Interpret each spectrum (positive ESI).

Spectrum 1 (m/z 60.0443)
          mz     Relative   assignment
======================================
      42.034          135 C2H4N+ (H2O lost)
      43.018          283 C2H3O+ (NH3 lost)
      43.677           19
      44.148           16
      49.025           17
      60.044         1000  precursor
ID: Ion C2H6NO+, likely [M+H]+ of C2H5NO; structure open. Eluted at 16.4 min. Collision energy 50.
Structure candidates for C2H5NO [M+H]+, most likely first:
  N-Methylformamide, CNC=O 0.32
  Aminoacetaldehyde, NCC=O 0.03
  not listed 0.65

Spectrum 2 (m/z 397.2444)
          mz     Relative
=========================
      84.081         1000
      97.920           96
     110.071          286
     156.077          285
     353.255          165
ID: Precursor loses CO2 to 353.255. Formula candidates: C19H33N4O5+ 0.74. The first would be C19H32N4O5 as [M+H]+. If C19H33N4O5+: peaks explained: 353.255 C18H33N4O3+, 156.077 C6H10N3O2+, 110.071 C5H8N3+, 84.081 C5H10N+. Eluted at 16.5 min. Collision energy 50.

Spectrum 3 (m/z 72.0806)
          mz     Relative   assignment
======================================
      55.054          927 C4H7+ (NH3 lost)
      57.057          110
      72.081         1000  precursor
ID: The ion is C4H10N+. May be an in-source fragment. Eluted at 16.5 min. Collision energy 50.

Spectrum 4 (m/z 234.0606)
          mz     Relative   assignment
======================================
      84.081         1000 C5H10N+ (C3H2O7 lost)
     100.039          223 C4H6NO2+ (C4H6O5 lost)
     112.477          188
     192.537          188
     228.428          434
ID: Ion formula probably C8H12NO7+. A better scan would help confirm this. The spectrum may be mixed. Eluted at 16.5 min. Collision energy 50.

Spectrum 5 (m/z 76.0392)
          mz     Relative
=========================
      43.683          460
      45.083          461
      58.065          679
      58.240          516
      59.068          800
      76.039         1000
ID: Ion formula probably C2H6NO2+. Some main peaks are unassigned, so the spectrum may be mixed. Eluted at 16.5 min. Collision energy 50.

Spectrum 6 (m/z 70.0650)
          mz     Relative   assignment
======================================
      41.038            6 C3H5+ (CH3N lost)
      43.054            9 C3H7+ (HCN lost)
      68.049            7
      70.065         1000  precursor
ID: The ion is C4H8N+. Eluted at 16.5 min. Collision energy 50.

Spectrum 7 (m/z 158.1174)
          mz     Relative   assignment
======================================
      56.050          284 C3H6N+ (C5H10O2 lost)
      86.096          180 C5H12N+ (C3H4O2 lost)
     110.973          163
     112.111         1000 C7H14N+ (CH2O2 lost)
     121.002          170
     158.117          235  precursor
ID: Ion C8H16NO2+, likely [M+H]+ of C8H15NO2; structure open. Likely class: Carboxylic acids and derivatives. Eluted at 16.5 min. Collision energy 50.

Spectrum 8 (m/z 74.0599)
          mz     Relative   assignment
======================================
      46.065           63 C2H8N+ (CO lost)
      56.049          764 C3H6N+ (H2O lost)
      57.033          374 C3H5O+ (NH3 lost)
      60.812           28
      71.949           32
      74.060         1000  precursor
ID: Ion C3H8NO+, likely [M+H]+ of C3H7NO; structure open. Eluted at 16.4 min. Collision energy 50.
Structure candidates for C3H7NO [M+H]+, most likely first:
  Aminoacetone, CC(=O)CN 0.39
  Propanamide, CCC(N)=O 0.09
  2-aminoprop-2-en-1-ol, C=C(N)CO 0.03
  not listed 0.49

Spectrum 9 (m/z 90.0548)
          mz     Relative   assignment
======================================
      44.049         1000 C2H6N+ (CH2O2 lost)
      72.081           26
      90.055           60  precursor
ID: [M+H]+ of C3H7NO2; best candidate, uncertain: Alanine, CC(N)C(=O)O. Eluted at 16.5 min. Collision energy 50.
Structure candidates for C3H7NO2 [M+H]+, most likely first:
  Alanine, CC(N)C(=O)O 0.51
  Sarcosine, CNCC(=O)O 0.13
  not listed 0.36

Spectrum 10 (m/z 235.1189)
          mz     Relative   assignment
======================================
      70.065          475 C4H8N+ (C7H7N3O2 lost)
      84.081          216 C5H10N+ (C6H5N3O2 lost)
      92.036          212   C5H4N2+•
     110.071         1000 C5H8N3+ (C6H7NO2 lost)
     153.890          186
     193.886          172
     235.120          814  precursor
ID: [M+H]+ of C11H14N4O2; best candidate, uncertain: Cyclo(his-pro), O=C1C(Cc2cnc[nH]2)N=C(O)C2CCCN12. Eluted at 16.5 min. Collision energy 50.
Structure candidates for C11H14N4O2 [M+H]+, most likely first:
  Cyclo(his-pro), O=C1C(Cc2cnc[nH]2)N=C(O)C2CCCN12 0.69
  not listed 0.31

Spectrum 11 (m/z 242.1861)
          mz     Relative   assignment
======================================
      69.070          278 C5H9+ (C7H15N3O2 lost)
      84.081          644 C5H10N+ (C7H14N2O2 lost)
      86.096          425 C5H12N+ (C7H12N2O2 lost)
     113.107          281 C6H13N2+ (C6H11NO2 lost)
     129.103          219 C6H13N2O+ (C6H11NO lost)
     141.102          390 C7H13N2O+ (C5H11NO lost)
     146.965          207
     152.143          220 C10H18N+ (C2H6N2O2 lost)
     196.060          257
     197.165          263 C11H21N2O+ (CH3NO lost)
     225.160         1000 C12H21N2O2+ (NH3 lost)
ID: Ion C12H24N3O2+, likely [M+H]+ of C12H23N3O2; structure open. Eluted at 16.5 min. Collision energy 50.
Structure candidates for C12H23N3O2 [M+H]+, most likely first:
  3-(4-aminobutyl)-6-(2-methylpropyl)piperazine-2,5-dione, CC(C)CC1NC(=O)C(CCCCN)NC1=O 0.34
  3-(4-aminobutyl)-6-[(2S)-butan-2-yl]piperazine-2,5-dione, CCC(C)C1NC(=O)C(CCCCN)NC1=O (in silico) 0.12
  not listed 0.54

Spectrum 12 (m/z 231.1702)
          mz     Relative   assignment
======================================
      55.054          165 C4H7+ (C7H16N2O3 lost)
      69.070          101 C5H9+ (C6H14N2O3 lost)
      70.065           40 C4H8N+ (C7H15NO3 lost)
      72.081         1000 C4H10N+ (C7H13NO3 lost)
      86.096          832 C5H12N+ (C6H11NO3 lost)
ID: Tentatively ValylIsoleucine, CCC(C)C(NC(=O)C(N)C(C)C)C(=O)O or a related isomer (C11H22N2O3, [M+H]+). Eluted at 16.5 min. Collision energy 50.

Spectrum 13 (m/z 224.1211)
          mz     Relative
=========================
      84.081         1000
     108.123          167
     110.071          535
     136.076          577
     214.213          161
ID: Fragments with one fitting formula: 110.071 C5H8N3+, 84.081 C5H10N+. Possible markers: 110.071 (histidine immonium), 84.081 (lysine or pipecolate immonium). Eluted at 16.5 min. Collision energy 50.

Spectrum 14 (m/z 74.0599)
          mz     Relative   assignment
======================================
      46.065           55 C2H8N+ (CO lost)
      48.779           35
      51.779           35
      56.049          763 C3H6N+ (H2O lost)
      57.033          338 C3H5O+ (NH3 lost)
      57.070           37
      74.060         1000  precursor
ID: The ion is C3H8NO+. May be an in-source fragment. Eluted at 16.5 min. Collision energy 50.

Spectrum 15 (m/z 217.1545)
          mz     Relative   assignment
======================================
      55.054          194 C4H7+ (C6H14N2O3 lost)
      70.065          224 C4H8N+ (C6H13NO3 lost)
      72.081         1000 C4H10N+ (C6H11NO3 lost)
      72.898           60
      84.081           90 C5H10N+ (C5H11NO3 lost)
     146.060           65
     174.096           61
ID: Ion C10H21N2O3+, likely [M+H]+ of C10H20N2O3; structure open. Eluted at 16.4 min. Collision energy 50.
Structure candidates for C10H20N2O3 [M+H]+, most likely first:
  Valylvaline, CC(C)C(N)C(=O)NC(C(=O)O)C(C)C 0.13
  not listed 0.87

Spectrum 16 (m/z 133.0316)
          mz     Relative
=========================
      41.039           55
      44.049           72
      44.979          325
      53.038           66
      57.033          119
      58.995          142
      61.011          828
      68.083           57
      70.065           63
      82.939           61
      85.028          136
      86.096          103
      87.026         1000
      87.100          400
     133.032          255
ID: Precursor loses CH2O2 to 87.026. Fragments with one fitting formula: 85.028 C4H5O2+, 57.033 C3H5O+, 53.038 C4H5+, 41.039 C3H5+. The spectrum may be mixed. Eluted at 16.5 min. Collision energy 50.

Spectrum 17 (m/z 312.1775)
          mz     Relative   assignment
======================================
      60.056          158
      70.065          408     C4H8N+
      72.081           34
      81.045           25
      83.060           99    C4H7N2+
      93.045           64    C5H5N2+
     110.071         1000    C5H8N3+
     112.087           51   C5H10N3+
     116.070           86 C5H10NO2+ (C7H12N6O lost)
     123.055           27
     130.097           47 C5H12N3O+ (C7H10N4O2 lost)
     140.082           33
     155.093           29
     156.076           60 C6H10N3O2+ (C6H12N4O lost)
     157.109           27
     158.092           65 C6H12N3O2+ (C6H10N4O lost)
     175.119          323 C6H15N4O2+ (C6H7N3O lost)
     180.088           33
     235.119           25
     252.147           26
     277.141           30
     278.125           21
     295.152           26
     312.178          106  precursor
ID: Tentatively arginylhistidine, N=C(N)NCCCC(N)C(=O)NC(Cc1cnc[nH]1)C(=O)O or a related isomer (C12H21N7O3, [M+H]+). Eluted at 16.4 min. Collision energy 50.
Structure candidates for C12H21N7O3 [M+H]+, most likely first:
  arginylhistidine, N=C(N)NCCCC(N)C(=O)NC(Cc1cnc[nH]1)C(=O)O 0.32
  histidylarginine, NC(N)=NCCCC(NC(=O)C(N)Cc1cnc[nH]1)C(=O)O 0.05
  not listed 0.63

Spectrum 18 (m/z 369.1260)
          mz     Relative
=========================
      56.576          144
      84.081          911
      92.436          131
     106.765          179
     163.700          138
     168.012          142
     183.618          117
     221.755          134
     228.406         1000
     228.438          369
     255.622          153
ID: Ion formula probably C12H25N4O5S2+. A better scan would help confirm this. Some main peaks are unassigned, so the spectrum may be mixed. Eluted at 16.4 min. Collision energy 50.

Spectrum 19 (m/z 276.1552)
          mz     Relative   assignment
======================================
      68.945           69
      78.157           61
      80.390           68
      84.081         1000 C5H10N+ (C6H12N2O5 lost)
      94.183           63
     104.299           66
     116.452           63
     139.709           64
     151.415           59
     166.301           69
     228.417          490
     247.404           71
ID: Ion C11H22N3O5+, likely [M+H]+ of C11H21N3O5; structure open. A better scan would help confirm this. Eluted at 16.5 min. Collision energy 50.
Structure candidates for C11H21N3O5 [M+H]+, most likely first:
  lysylglutamic acid, NCCCCC(N)C(=O)NC(CCC(=O)O)C(=O)O 0.34
  gamma-Glutamyllysine, NCCCCC(NC(=O)CCC(N)C(=O)O)C(=O)O 0.08
  NC(CCCCNC(=O)CCC(N)C(=O)O)C(=O)O 0.04
  not listed 0.54

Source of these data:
Sample origin: Escherichia coli
Acquired on: Thermo Orbitrap Exploris 240
Sample: time: 0 h; material: culture supernatant; dose: 4x MIC; strain: clinical isolate
Data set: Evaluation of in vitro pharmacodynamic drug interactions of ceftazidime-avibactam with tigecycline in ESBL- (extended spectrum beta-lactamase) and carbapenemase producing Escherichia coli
